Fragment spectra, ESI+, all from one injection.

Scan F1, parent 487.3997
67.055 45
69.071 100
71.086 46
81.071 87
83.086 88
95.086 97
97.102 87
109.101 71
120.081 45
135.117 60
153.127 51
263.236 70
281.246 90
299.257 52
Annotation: Low-mass fragments fit 135.117 C10H15+, 120.081 C8H10N+, 109.101 C8H13+, 97.102 C7H13+, 95.086 C7H11+, 83.086 C6H11+, 81.071 C6H9+, 71.086 C5H11+, 69.071 C5H9+, 67.055 C5H7+. Often a marker: 120.081 (phenylalanine immonium); isomers are possible. Eluted at 5.6 min.

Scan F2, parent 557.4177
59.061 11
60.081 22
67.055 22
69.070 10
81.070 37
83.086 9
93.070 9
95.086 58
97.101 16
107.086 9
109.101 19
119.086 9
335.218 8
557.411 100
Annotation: Low-mass fragments fit 119.086 C9H11+, 109.101 C8H13+, 107.086 C8H11+, 97.101 C7H13+, 95.086 C7H11+, 93.070 C7H9+, 83.086 C6H11+, 81.070 C6H9+, 69.070 C5H9+, 67.055 C5H7+, 60.081 C3H10N+, 59.061 C2H7N2+. Eluted at 6.2 min.

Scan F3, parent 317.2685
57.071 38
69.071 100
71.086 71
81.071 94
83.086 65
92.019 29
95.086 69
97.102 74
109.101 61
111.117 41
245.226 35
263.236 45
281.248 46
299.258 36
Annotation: [M+H]+ of C18H36O4; probably 9,10-Dihydroxystearic acid, CCCCCCCCC(O)C(O)CCCCCCCC(=O)O or a near isomer. Class: Fatty Acyls. Eluted at 8.4 min.
Peak formulas, by exact mass: 57.071 C4H9+; 69.071 C5H9+; 71.086 C5H11+; 81.071 C6H9+; 83.086 C6H11+; 95.086 C7H11+; 97.102 C7H13+; 109.101 C8H13+; 111.117 C8H15+; 281.248 C18H33O2+ (loss of 2 H2O)

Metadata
Organism or sample type: Homo sapiens
Mass spectrometer: Q-Exactive MS
Study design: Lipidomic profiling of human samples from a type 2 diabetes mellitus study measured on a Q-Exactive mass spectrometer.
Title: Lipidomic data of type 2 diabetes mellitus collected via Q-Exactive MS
